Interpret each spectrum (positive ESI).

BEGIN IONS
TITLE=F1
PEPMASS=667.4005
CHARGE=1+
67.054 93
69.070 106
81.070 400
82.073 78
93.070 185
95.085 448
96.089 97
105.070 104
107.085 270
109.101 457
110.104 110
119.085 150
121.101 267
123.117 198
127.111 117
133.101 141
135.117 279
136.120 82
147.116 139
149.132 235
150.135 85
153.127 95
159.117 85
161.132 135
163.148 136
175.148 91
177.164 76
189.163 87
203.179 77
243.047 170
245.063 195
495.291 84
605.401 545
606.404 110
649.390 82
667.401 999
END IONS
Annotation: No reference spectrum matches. Candidate ion formulas, none certain: C34H60NaO11+, score 0.24. Losses from the precursor: H2O to 649.390. Fragments with one fitting formula: 163.148 C12H19+, 161.132 C12H17+, 159.117 C12H15+, 153.127 C10H17O+, 149.132 C11H17+, 147.116 C11H15+, 135.117 C10H15+, 133.101 C10H13+, 127.111 C8H15O+, 123.117 C9H15+, 119.085 C9H11+, 109.101 C8H13+, 107.085 C8H11+, 105.070 C8H9+, 95.085 C7H11+, 93.070 C7H9+, 81.070 C6H9+, 69.070 C5H9+, 67.054 C5H7+. RT = 6.9 min

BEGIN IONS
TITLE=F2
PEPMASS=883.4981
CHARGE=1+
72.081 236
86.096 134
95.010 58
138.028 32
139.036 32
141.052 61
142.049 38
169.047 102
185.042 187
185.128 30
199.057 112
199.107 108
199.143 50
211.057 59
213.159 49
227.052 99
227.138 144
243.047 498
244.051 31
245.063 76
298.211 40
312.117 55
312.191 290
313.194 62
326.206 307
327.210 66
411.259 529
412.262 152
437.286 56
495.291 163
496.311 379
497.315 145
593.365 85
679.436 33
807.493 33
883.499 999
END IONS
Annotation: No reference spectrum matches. No formula scored well. Fragments with one fitting formula: 142.049 C6H8NO3+, 86.096 C5H12N+, 72.081 C4H10N+. RT = 7.0 min

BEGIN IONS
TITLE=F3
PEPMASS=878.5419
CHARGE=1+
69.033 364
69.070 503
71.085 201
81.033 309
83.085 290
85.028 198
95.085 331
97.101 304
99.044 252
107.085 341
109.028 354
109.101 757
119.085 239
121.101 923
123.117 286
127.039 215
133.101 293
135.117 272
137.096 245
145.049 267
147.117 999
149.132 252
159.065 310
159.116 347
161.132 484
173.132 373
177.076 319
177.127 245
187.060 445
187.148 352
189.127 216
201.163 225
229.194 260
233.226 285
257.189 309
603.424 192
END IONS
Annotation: Tentative composition C42H81NNaO16+. Another ion of the same compound would help confirm this. RT = 7.0 min.
Annotated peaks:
  m/z 257.189 C18H25O+
  m/z 233.226 C17H29+
  m/z 229.194 C17H25+
  m/z 201.163 C15H21+
  m/z 189.127 C13H17O+
  m/z 187.148 C14H19+
  m/z 187.060 C8H11O5+
  m/z 177.127 C12H17O+
  m/z 177.076 C7H13O5+
  m/z 173.132 C13H17+
  m/z 161.132 C12H17+
  m/z 159.116 C12H15+
  m/z 159.065 C7H11O4+
  m/z 149.132 C11H17+
  m/z 147.117 C11H15+
  m/z 145.049 C6H9O4+
  m/z 137.096 C9H13O+
  m/z 135.117 C10H15+
  m/z 133.101 C10H13+
  m/z 127.039 C6H7O3+
  m/z 123.117 C9H15+
  m/z 119.085 C9H11+
  m/z 109.101 C8H13+
  m/z 109.028 C6H5O2+
  m/z 107.085 C8H11+
  m/z 99.044 C5H7O2+
  m/z 97.101 C7H13+
  m/z 95.085 C7H11+
  m/z 85.028 C4H5O2+
  m/z 83.085 C6H11+
  m/z 81.033 C5H5O+
  m/z 71.085 C5H11+
  m/z 69.070 C5H9+
  m/z 69.033 C4H5O+

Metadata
Organism: Alternaria
Instrument: Q Exactive
Method: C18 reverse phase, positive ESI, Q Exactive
Time: 3 weeks
Material: fungal culture extract
Extract: ethyl acetate
Dataset: Chemical and Genetic Fungal Diversity
